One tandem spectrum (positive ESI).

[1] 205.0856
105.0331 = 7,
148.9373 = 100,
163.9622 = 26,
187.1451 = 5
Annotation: Tentative composition C12H13O3+. This scan alone may not settle the call. Much of the strong signal is not assigned to this ion. Elutes at 31.4 min.

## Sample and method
Organism or sample type: Homo sapiens
Instrument: LTQ Velos ETD
Method: LC-MS/MS lipidomics positive mode
Clinical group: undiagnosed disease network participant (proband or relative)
Material: blood plasma
Study: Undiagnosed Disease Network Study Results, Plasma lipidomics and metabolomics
